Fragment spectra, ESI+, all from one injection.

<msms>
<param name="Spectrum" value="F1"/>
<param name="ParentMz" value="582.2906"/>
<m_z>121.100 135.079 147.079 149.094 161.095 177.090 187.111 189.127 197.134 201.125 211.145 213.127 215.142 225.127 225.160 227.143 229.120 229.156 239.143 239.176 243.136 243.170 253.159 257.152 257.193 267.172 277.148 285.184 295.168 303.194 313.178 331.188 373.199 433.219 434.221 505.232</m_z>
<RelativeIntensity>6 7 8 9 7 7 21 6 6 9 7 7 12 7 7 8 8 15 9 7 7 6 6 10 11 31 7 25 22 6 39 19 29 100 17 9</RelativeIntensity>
<label>"" "C9H11O+" "C10H11O+" "C10H13O+" "C11H13O+" "C11H13O2+" "C13H15O+" "C13H17O+" "C15H17+" "C14H17O+" "" "C15H17O+" "C15H19O+" "C16H17O+" "" "C16H19O+" "C15H17O2+" "C16H21O+" "C17H19O+" "" "C16H19O2+" "" "C18H21O+" "C17H21O2+" "" "C19H23O+" "" "C19H25O2+" "C20H23O2+" "C19H27O3+" "C20H25O3+" "C20H27O4+" "C22H29O5+" "C24H33O7+ (C5H11NO4 lost)" "" ""</label>
</msms>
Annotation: C29H44NO11+; most likely C29H40O11 as [M+NH4]+. No structure assigned. RT 4.3 min.

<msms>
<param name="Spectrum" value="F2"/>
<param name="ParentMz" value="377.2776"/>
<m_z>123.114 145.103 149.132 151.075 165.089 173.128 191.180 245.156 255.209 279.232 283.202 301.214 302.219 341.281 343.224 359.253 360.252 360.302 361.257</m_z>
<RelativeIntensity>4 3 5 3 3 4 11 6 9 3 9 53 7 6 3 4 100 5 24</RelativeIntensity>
<label>"" "" "" "" "" "" "" "" "" "" "C15H27N2O3+ (C7H10 lost)" "C20H29O2+ (C2H8N2O lost)" "" "" "" "" "C22H34NO3+ (NH3 lost)" "" ""</label>
</msms>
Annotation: Best ion formula, uncertain: C22H37N2O3+. RT 4.3 min.

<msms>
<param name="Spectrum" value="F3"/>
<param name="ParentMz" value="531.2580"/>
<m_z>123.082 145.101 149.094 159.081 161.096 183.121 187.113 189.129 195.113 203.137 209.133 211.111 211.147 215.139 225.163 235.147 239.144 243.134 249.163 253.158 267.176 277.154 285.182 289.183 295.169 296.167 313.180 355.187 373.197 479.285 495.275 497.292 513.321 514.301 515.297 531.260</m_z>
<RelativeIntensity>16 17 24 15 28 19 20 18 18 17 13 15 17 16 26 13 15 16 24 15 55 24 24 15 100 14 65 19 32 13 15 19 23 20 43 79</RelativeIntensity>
<label>"C8H11O+" "C11H13+" "" "C11H11O+" "C11H13O+" "" "C13H15O+" "C13H17O+" "" "" "C16H17+" "C15H15O+" "C16H19+" "" "C17H21+" "C18H19+" "C17H19O+" "" "C19H21+" "C18H21O+" "C19H23O+" "" "C19H25O2+" "" "C20H23O2+" "" "C20H25O3+" "C22H27O4+ (C7H12O5 lost)" "C22H29O5+ (C7H10O4 lost)" "" "" "" "" "" "" "C29H39O9+ precursor"</label>
</msms>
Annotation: Best ion formula, uncertain: C29H39O9+. RT 4.4 min.

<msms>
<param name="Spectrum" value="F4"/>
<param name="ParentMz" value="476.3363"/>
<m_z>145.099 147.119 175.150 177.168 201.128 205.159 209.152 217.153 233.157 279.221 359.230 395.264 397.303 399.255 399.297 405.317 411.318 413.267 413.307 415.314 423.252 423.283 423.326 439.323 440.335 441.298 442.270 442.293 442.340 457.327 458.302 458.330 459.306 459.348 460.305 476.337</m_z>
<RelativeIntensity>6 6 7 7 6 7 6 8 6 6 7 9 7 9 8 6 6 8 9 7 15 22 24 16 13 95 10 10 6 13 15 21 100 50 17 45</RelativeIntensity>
<label>"" "" "" "" "C14H17O+" "C14H21O+" "C13H21O2+" "" "" "" "" "" "" "C25H35O4+ (C3H11NO lost)" "" "" "" "C26H37O4+ (C2H9NO lost)" "C27H41O3+ (CH5NO2 lost)" "" "" "" "" "" "" "C28H41O4+ (H2O + NH3 lost)" "" "C27H40NO4+ (CH6O lost)" "" "" "" "C28H44NO4+ (H2O lost)" "C28H43O5+ (NH3 lost)" "" "C27H42NO5+ (CH4 lost)" "C28H46NO5+ precursor"</label>
</msms>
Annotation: Best ion formula, uncertain: C28H46NO5+. RT 4.4 min.

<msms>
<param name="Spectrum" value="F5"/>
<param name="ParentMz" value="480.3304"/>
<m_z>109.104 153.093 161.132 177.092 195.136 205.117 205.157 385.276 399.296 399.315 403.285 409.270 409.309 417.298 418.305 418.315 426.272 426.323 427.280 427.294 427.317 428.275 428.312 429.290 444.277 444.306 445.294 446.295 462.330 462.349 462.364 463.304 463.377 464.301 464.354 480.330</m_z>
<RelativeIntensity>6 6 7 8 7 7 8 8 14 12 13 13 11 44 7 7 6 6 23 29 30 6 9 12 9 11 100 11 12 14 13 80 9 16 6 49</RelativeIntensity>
<label>"" "" "" "C11H13O2+" "C12H19O2+" "" "C14H21O+" "C25H37O3+ (C2H9NO3 lost)" "" "" "C25H39O4+ (C2H7NO2 lost)" "C27H37O3+ (H9NO3 lost)" "" "C26H41O4+ (CH5NO2 lost)" "" "" "" "C24H44NO5+ (C3H2O lost)" "C27H39O4+ (2 H2O + NH3 lost)" "" "" "C26H38NO4+ (CH8O2 lost)" "" "" "" "C27H42NO4+ (2 H2O lost)" "C27H41O5+ (H2O + NH3 lost)" "" "" "" "" "C27H43O6+ (NH3 lost)" "" "C26H42NO6+ (CH4 lost)" "" "C27H46NO6+ precursor"</label>
</msms>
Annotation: Best ion formula, uncertain: C27H46NO6+. RT 4.4 min.

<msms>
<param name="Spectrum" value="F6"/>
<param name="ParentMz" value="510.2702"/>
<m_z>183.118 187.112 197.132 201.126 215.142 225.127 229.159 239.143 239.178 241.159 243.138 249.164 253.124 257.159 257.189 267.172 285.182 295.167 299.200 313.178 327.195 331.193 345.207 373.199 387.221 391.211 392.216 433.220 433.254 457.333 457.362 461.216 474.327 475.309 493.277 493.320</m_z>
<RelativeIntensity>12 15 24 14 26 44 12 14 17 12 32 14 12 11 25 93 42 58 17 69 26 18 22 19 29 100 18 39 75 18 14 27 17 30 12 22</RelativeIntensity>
<label>"C14H15+" "C13H15O+" "C15H17+" "C14H17O+" "C15H19O+" "C16H17O+" "C16H21O+" "C17H19O+" "C18H23+" "C17H21O+" "C16H19O2+" "C19H21+" "C17H17O2+" "" "C18H25O+" "C19H23O+" "C19H25O2+" "" "C20H27O2+" "C20H25O3+ (C6H15NO6 lost)" "C21H27O3+ (C5H13NO6 lost)" "" "C21H29O4+ (C5H11NO5 lost)" "C22H29O5+ (C4H11NO4 lost)" "" "C22H31O6+ (C4H9NO3 lost)" "" "C24H33O7+ (C2H7NO2 lost)" "C25H37O6+ (CH3NO3 lost)" "" "" "C25H33O8+ (CH7NO lost)" "" "" "" ""</label>
</msms>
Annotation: Best ion formula, uncertain: C26H40NO9+. RT 4.5 min.

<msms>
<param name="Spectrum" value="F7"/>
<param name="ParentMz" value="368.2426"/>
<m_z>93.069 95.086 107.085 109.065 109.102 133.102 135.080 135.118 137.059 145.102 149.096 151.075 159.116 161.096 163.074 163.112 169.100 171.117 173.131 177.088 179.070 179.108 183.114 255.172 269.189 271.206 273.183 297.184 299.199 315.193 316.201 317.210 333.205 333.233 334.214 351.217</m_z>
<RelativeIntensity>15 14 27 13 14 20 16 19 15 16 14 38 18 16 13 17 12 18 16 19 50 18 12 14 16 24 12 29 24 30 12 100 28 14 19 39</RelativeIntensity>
<label>"C7H9+" "C7H11+" "C8H11+" "C7H9O+" "C8H13+" "C10H13+" "C9H11O+" "" "C8H9O2+" "C11H13+" "C10H13O+" "C9H11O2+" "C12H15+" "C11H13O+" "C10H11O2+" "C11H15O+" "C13H13+ (C7H21NO5 lost)" "C13H15+ (C7H19NO5 lost)" "C13H17+ (C7H17NO5 lost)" "" "C10H11O3+ (C10H23NO2 lost)" "C11H15O2+ (C9H19NO3 lost)" "C14H15+ (C6H19NO5 lost)" "C18H23O+ (C2H11NO4 lost)" "C19H25O+ (CH9NO4 lost)" "C19H27O+ (CH7NO4 lost)" "C18H25O2+ (C2H9NO3 lost)" "C20H25O2+ (H9NO3 lost)" "" "C20H27O3+ (2 H2O + NH3 lost)" "" "" "C20H29O4+ (H2O + NH3 lost)" "" "" "C20H31O5+ (NH3 lost)"</label>
</msms>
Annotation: Best ion formula, uncertain: C20H34NO5+. RT 4.5 min.

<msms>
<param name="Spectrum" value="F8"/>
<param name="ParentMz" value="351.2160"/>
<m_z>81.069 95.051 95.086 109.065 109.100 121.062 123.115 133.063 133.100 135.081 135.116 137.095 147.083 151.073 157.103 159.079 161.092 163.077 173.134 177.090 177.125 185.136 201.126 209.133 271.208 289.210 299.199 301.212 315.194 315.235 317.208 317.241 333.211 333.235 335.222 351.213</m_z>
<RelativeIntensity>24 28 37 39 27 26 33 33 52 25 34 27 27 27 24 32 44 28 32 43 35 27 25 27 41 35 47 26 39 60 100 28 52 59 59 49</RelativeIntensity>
<label>"C6H9+" "C6H7O+" "C7H11+" "C7H9O+" "C8H13+" "" "" "C9H9O+" "C10H13+" "C9H11O+" "" "C9H13O+" "" "C9H11O2+" "C12H13+ (C8H18O5 lost)" "C11H11O+ (C9H20O4 lost)" "" "C10H11O2+ (C10H20O3 lost)" "C13H17+ (C7H14O5 lost)" "C11H13O2+ (C9H18O3 lost)" "C12H17O+ (C8H14O4 lost)" "" "C14H17O+ (C6H14O4 lost)" "" "C19H27O+ (CH4O4 lost)" "" "" "" "C20H27O3+ (2 H2O lost)" "" "" "" "" "" "" "C20H31O5+ precursor"</label>
</msms>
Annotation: Ion formula C20H31O5+; adduct and structure open. RT 4.5 min.

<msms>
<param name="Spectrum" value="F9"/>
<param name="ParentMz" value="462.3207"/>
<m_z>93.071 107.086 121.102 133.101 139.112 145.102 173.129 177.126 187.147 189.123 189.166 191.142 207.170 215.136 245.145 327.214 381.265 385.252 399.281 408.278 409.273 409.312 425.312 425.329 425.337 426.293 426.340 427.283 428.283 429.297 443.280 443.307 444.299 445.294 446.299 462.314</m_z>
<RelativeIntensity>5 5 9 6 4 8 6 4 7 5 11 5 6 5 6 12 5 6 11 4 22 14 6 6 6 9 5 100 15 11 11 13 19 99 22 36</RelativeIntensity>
<label>"C7H9+" "C8H11+" "" "C10H13+" "C9H15O+" "C11H13+" "" "C12H17O+" "C14H19+" "" "" "C13H19O+" "" "" "" "C18H31O5+ (C9H13N lost)" "C22H37O5+ (C5H7N lost)" "" "" "C23H38NO5+ (C4H6 lost)" "C27H37O3+ (2 H2O + NH3 lost)" "" "" "" "" "" "" "C27H39O4+ (H2O + NH3 lost)" "C26H38NO4+ (CH6O lost)" "" "" "" "" "C27H41O5+ (NH3 lost)" "" ""</label>
</msms>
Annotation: Best ion formula, uncertain: C27H44NO5+. RT 4.6 min.

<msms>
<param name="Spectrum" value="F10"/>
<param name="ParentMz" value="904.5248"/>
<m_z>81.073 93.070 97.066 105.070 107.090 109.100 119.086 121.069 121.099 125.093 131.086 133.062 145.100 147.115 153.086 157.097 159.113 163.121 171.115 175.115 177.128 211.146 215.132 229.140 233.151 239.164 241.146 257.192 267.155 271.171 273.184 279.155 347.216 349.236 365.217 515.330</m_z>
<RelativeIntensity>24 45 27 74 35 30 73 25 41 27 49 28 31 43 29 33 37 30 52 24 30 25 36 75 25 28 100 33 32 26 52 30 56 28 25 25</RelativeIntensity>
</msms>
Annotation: Small ions: 97.066 C6H9O+. No confident formula. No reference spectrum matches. RT 4.6 min.

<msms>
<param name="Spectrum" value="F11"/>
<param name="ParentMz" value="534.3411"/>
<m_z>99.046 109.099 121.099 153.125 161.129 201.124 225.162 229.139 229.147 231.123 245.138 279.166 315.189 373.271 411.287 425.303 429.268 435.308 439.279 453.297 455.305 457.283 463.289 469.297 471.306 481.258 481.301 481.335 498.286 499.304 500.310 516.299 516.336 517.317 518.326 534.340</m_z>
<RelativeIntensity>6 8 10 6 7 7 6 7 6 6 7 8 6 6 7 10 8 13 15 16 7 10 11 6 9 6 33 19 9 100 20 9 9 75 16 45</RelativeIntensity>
<label>"C5H7O2+" "" "" "C10H17O+" "" "" "C17H21+" "" "" "C11H19O5+" "C12H21O5+" "" "" "C24H37O3+ (C6H11NO4 lost)" "C27H39O3+ (C3H9NO4 lost)" "C28H41O3+ (C2H7NO4 lost)" "" "C26H43O5+ (C4H5NO2 lost)" "C28H39O4+ (C2H9NO3 lost)" "C29H41O4+ (CH7NO3 lost)" "C25H43O7+ (C5H5N lost)" "" "" "C29H41O5+ (CH7NO2 lost)" "C29H43O5+ (CH5NO2 lost)" "" "" "" "" "C30H43O6+ (H2O + NH3 lost)" "" "" "C30H46NO6+ (H2O lost)" "C30H45O7+ (NH3 lost)" "" "C30H48NO7+ precursor"</label>
</msms>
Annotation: Best ion formula, uncertain: C30H48NO7+. RT 4.7 min.

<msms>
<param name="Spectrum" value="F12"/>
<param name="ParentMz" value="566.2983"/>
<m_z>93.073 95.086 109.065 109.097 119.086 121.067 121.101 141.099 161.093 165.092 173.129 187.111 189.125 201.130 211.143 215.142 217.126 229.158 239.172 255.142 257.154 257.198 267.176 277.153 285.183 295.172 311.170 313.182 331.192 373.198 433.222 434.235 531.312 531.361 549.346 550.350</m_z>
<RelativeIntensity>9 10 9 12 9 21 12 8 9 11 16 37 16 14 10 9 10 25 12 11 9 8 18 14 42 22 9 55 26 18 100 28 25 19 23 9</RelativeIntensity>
<label>"" "C7H11+" "C7H9O+" "" "C9H11+" "" "" "" "" "C10H13O2+" "" "C13H15O+" "C13H17O+" "" "" "C15H19O+" "" "C16H21O+" "" "C10H23O7+" "C17H21O2+" "" "C19H23O+" "" "C19H25O2+" "" "C13H27O8+" "" "C20H27O4+" "C22H29O5+ (C7H15NO5 lost)" "C24H33O7+ (C5H11NO3 lost)" "" "" "" "" ""</label>
</msms>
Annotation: Best ion formula, uncertain: C29H44NO10+. RT 4.7 min.

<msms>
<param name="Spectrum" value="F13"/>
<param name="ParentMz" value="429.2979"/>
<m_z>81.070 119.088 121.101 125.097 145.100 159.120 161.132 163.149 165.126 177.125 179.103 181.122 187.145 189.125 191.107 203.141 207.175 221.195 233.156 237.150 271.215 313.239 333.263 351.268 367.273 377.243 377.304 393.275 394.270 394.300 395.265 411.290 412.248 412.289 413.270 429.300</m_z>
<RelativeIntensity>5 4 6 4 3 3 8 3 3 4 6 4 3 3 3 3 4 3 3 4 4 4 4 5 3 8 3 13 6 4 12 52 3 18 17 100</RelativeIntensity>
<label>"C6H9+" "" "" "C8H13O+" "C11H13+" "" "" "" "C11H17O+" "" "" "C11H17O2+" "" "C13H17O+" "C12H15O2+" "C14H19O+" "C14H23O+" "" "" "C14H21O3+ (C13H20O lost)" "" "C18H33O4+ (C9H8 lost)" "" "C25H35O+ (C2H6O3 lost)" "" "C26H33O2+ (CH8O2 lost)" "" "C27H37O2+ (2 H2O lost)" "" "" "" "C27H39O3+ (H2O lost)" "" "" "C26H37O4+ (CH4 lost)" "C27H41O4+ precursor"</label>
</msms>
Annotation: Best ion formula, uncertain: C27H41O4+. RT 4.8 min.

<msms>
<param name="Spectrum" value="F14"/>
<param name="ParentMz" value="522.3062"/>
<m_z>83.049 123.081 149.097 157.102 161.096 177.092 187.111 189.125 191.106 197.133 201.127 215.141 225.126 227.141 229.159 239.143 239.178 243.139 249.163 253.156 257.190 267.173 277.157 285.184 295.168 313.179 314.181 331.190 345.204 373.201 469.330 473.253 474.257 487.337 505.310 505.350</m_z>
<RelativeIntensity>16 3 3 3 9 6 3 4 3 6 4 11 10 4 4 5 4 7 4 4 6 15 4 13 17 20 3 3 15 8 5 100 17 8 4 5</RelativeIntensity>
<label>"C5H7O+" "" "" "" "C11H13O+" "C11H13O2+" "" "" "" "C15H17+" "" "C15H19O+" "C16H17O+" "" "" "C17H19O+" "" "C16H19O2+" "" "" "C18H25O+" "C19H23O+" "" "C19H25O2+" "" "C20H25O3+" "" "" "C21H29O4+ (C7H15NO4 lost)" "C22H29O5+ (C6H15NO3 lost)" "" "C27H37O7+ (CH7NO lost)" "" "" "" ""</label>
</msms>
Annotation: C28H44NO8+; most likely C28H40O8 as [M+NH4]+. No structure assigned. This scan alone may not settle the call. RT 4.9 min.

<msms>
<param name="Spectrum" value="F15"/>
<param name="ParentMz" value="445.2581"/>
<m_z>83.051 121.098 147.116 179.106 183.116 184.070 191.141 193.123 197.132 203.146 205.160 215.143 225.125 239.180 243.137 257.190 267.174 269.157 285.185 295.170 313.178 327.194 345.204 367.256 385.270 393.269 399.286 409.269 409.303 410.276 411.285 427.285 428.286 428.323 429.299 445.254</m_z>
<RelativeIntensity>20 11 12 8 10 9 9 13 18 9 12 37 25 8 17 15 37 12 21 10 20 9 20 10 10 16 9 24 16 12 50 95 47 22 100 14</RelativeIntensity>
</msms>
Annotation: Ion formula C24H38NaO6+; adduct and structure open. This ion alone may not settle the call. RT 4.9 min.

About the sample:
Source given for the study: eudicotyledons
Mass spectrometer: Maxis II q-TOF
Preparation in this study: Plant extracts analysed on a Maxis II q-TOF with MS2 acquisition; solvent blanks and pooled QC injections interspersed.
Title: Various plant parts
